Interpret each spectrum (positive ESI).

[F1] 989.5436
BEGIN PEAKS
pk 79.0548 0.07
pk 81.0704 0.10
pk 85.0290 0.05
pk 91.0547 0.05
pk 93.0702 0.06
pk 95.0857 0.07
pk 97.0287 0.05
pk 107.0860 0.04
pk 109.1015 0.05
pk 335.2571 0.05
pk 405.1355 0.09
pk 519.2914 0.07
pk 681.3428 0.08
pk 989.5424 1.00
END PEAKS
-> Ion formula probably C51H82NaO17+. Estimated probability 0.62. Collision energy 27.5.
Peak assignments: 989.5424 = C51H82NaO17+ (precursor); 405.1355 = C15H26NaO11+; 109.1015 = C8H13+; 107.0860 = C8H11+; 97.0287 = C5H5O2+; 95.0857 = C7H11+; 93.0702 = C7H9+; 91.0547 = C7H7+; 85.0290 = C4H5O2+; 81.0704 = C6H9+; 79.0548 = C6H7+

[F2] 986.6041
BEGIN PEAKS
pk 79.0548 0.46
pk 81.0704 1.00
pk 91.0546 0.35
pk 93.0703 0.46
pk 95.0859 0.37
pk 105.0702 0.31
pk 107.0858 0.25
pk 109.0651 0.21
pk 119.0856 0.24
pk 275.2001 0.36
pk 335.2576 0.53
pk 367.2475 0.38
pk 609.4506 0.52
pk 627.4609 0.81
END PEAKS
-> Low-mass fragments fit 119.0856 C9H11+, 109.0651 C7H9O+, 107.0858 C8H11+, 105.0702 C8H9+, 95.0859 C7H11+, 93.0703 C7H9+, 91.0546 C7H7+, 81.0704 C6H9+, 79.0548 C6H7+. Formula: undetermined. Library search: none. Collision energy 27.5.

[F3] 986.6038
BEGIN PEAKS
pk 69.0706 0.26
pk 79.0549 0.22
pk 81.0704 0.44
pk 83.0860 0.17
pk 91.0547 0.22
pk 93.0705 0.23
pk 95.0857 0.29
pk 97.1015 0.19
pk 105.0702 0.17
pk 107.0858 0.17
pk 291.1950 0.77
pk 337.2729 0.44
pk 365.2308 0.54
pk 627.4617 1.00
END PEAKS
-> Low-mass fragments fit 107.0858 C8H11+, 105.0702 C8H9+, 97.1015 C7H13+, 95.0857 C7H11+, 93.0705 C7H9+, 91.0547 C7H7+, 83.0860 C6H11+, 81.0704 C6H9+, 79.0549 C6H7+, 69.0706 C5H9+. Formula: undetermined. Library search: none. Collision energy 27.5.

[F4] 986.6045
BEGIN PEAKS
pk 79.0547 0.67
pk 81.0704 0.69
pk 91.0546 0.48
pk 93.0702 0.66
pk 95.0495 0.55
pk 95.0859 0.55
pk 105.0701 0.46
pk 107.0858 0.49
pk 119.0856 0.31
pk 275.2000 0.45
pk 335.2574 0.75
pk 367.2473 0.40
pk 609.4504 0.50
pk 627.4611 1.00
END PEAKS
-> Low-mass fragments fit 119.0856 C9H11+, 107.0858 C8H11+, 105.0701 C8H9+, 95.0859 C7H11+, 95.0495 C6H7O+, 93.0702 C7H9+, 91.0546 C7H7+, 81.0704 C6H9+, 79.0547 C6H7+. Formula: undetermined. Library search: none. Collision energy 27.5.

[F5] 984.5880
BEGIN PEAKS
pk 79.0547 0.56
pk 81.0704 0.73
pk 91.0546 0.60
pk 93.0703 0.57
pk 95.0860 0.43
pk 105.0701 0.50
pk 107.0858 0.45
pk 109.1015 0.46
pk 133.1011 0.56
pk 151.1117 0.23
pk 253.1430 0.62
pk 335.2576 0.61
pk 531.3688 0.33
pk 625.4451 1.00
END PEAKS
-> Low-mass fragments fit 151.1117 C10H15O+, 133.1011 C10H13+, 109.1015 C8H13+, 107.0858 C8H11+, 105.0701 C8H9+, 95.0860 C7H11+, 93.0703 C7H9+, 91.0546 C7H7+, 81.0704 C6H9+, 79.0547 C6H7+. Formula: undetermined. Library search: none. Collision energy 27.5.

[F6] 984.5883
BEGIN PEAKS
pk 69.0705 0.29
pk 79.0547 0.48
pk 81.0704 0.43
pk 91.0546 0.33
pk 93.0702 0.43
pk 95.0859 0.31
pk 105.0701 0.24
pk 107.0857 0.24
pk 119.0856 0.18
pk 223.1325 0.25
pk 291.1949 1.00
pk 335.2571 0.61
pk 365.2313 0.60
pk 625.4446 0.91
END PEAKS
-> Low-mass fragments fit 119.0856 C9H11+, 107.0857 C8H11+, 105.0701 C8H9+, 95.0859 C7H11+, 93.0702 C7H9+, 91.0546 C7H7+, 81.0704 C6H9+, 79.0547 C6H7+, 69.0705 C5H9+. Formula: undetermined. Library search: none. Collision energy 27.5.

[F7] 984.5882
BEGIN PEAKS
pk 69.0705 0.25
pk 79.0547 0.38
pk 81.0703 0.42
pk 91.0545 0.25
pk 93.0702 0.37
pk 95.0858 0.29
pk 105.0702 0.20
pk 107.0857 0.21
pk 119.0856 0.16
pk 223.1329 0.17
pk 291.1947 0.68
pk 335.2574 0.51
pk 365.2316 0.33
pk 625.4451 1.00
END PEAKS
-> Low-mass fragments fit 119.0856 C9H11+, 107.0857 C8H11+, 105.0702 C8H9+, 95.0858 C7H11+, 93.0702 C7H9+, 91.0545 C7H7+, 81.0703 C6H9+, 79.0547 C6H7+, 69.0705 C5H9+. Formula: undetermined. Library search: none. Collision energy 27.5.

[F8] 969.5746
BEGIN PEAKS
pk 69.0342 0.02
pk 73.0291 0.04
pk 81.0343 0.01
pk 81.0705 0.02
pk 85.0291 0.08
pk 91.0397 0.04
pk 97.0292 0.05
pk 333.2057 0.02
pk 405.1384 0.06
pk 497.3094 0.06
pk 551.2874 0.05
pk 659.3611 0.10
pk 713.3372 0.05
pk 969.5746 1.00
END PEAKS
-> Likely formula C49H86O17 ([M+Na]+, ion C49H86NaO17+). Estimated probability 0.76. Collision energy 27.5.
Peak assignments: 969.5746 = C49H86NaO17+ (precursor); 713.3372 = C33H54NaO15+; 659.3611 = C31H56NaO13+; 551.2874 = C29H43O10+; 333.2057 = C20H29O4+; 97.0292 = C5H5O2+; 91.0397 = C3H7O3+; 85.0291 = C4H5O2+; 81.0705 = C6H9+; 81.0343 = C5H5O+; 73.0291 = C3H5O2+; 69.0342 = C4H5O+

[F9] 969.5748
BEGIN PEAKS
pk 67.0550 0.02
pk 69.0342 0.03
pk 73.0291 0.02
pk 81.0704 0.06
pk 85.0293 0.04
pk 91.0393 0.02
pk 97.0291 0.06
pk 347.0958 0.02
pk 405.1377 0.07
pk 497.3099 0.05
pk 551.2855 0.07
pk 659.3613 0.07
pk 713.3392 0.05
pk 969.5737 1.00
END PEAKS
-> Likely formula C49H86O17 ([M+Na]+, ion C49H86NaO17+). Estimated probability 0.76. Collision energy 27.5.
Peak assignments: 969.5737 = C49H86NaO17+ (precursor); 659.3613 = C31H56NaO13+; 551.2855 = C29H43O10+; 405.1377 = C15H26NaO11+; 347.0958 = C12H20NaO10+; 97.0291 = C5H5O2+; 91.0393 = C3H7O3+; 85.0293 = C4H5O2+; 81.0704 = C6H9+; 73.0291 = C3H5O2+; 69.0342 = C4H5O+; 67.0550 = C5H7+

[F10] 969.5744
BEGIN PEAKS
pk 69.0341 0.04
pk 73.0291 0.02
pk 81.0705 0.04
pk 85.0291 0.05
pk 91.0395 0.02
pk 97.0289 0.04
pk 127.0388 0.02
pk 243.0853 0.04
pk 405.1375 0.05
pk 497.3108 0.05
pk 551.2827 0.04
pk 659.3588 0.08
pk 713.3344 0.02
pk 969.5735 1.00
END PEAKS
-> Likely formula C49H86O17 ([M+Na]+, ion C49H86NaO17+). Estimated probability 0.76. Collision energy 27.5.
Peak assignments: 969.5735 = C49H86NaO17+ (precursor); 713.3344 = C33H54NaO15+; 551.2827 = C27H44NaO10+; 405.1375 = C15H26NaO11+; 127.0388 = C6H7O3+; 97.0289 = C5H5O2+; 91.0395 = C3H7O3+; 85.0291 = C4H5O2+; 81.0705 = C6H9+; 73.0291 = C3H5O2+; 69.0341 = C4H5O+

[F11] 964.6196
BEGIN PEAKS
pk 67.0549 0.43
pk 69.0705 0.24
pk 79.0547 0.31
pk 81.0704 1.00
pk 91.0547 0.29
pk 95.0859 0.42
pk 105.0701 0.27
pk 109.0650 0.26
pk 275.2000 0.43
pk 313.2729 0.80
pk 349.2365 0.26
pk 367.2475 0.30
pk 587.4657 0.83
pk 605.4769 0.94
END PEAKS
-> Low-mass fragments fit 109.0650 C7H9O+, 105.0701 C8H9+, 95.0859 C7H11+, 91.0547 C7H7+, 81.0704 C6H9+, 79.0547 C6H7+, 69.0705 C5H9+, 67.0549 C5H7+. Formula: undetermined. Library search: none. Collision energy 27.5.

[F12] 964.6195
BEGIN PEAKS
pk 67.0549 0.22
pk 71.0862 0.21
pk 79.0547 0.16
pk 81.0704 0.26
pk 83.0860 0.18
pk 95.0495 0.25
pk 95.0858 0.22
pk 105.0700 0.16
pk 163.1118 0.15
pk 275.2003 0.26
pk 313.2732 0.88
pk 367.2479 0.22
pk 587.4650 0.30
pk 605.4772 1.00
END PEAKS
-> Low-mass fragments fit 163.1118 C11H15O+, 105.0700 C8H9+, 95.0858 C7H11+, 95.0495 C6H7O+, 83.0860 C6H11+, 81.0704 C6H9+, 79.0547 C6H7+, 71.0862 C5H11+, 67.0549 C5H7+. Formula: undetermined. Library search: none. Collision energy 27.5.

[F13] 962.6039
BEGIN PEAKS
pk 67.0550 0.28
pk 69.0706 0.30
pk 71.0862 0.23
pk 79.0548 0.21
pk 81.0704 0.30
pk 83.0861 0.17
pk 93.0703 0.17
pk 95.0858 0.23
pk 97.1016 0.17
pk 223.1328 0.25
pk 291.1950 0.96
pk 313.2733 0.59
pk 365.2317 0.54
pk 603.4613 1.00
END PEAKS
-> Ion formula probably C49H88NO17+. Estimated probability 0.56. Collision energy 27.5.
Peak assignments: 603.4613 = C37H63O6+; 365.2317 = C21H33O5+; 313.2733 = C19H37O3+; 291.1950 = C18H27O3+; 223.1328 = C13H19O3+; 97.1016 = C7H13+; 95.0858 = C7H11+; 93.0703 = C7H9+; 83.0861 = C6H11+; 81.0704 = C6H9+; 79.0548 = C6H7+; 71.0862 = C5H11+; 69.0706 = C5H9+; 67.0550 = C5H7+

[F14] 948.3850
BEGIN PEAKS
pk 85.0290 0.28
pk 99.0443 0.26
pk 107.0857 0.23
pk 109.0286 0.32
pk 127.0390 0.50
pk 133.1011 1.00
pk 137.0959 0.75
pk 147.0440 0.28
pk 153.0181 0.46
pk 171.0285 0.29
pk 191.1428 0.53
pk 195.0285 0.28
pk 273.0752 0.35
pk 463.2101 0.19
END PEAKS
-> Likely formula C46H58O20 ([M+NH4]+, ion C46H62NO20+). Estimated probability 0.81. Collision energy 27.5.
Peak assignments: 463.2101 = C28H31O6+; 273.0752 = C15H13O5+; 195.0285 = C9H7O5+; 191.1428 = C13H19O+; 171.0285 = C7H7O5+; 153.0181 = C7H5O4+; 147.0440 = C9H7O2+; 137.0959 = C9H13O+; 133.1011 = C10H13+; 127.0390 = C6H7O3+; 109.0286 = C6H5O2+; 107.0857 = C8H11+; 99.0443 = C5H7O2+; 85.0290 = C4H5O2+

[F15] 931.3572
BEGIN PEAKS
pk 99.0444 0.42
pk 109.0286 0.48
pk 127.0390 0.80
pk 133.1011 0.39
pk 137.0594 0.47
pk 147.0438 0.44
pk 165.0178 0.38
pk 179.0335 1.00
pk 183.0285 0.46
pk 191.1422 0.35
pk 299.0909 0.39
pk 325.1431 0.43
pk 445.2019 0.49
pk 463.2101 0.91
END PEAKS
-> Low-mass fragments fit 133.1011 C10H13+, 127.0390 C6H7O3+, 109.0286 C6H5O2+, 99.0444 C5H7O2+. Formula: undetermined. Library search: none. Collision energy 27.5.

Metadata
Organism listed for the study: Cycas revoluta
Instrument: Q Exactive
Dataset: Reference metabolome of Cycas revoluta, several tissues, redundant spectra removed
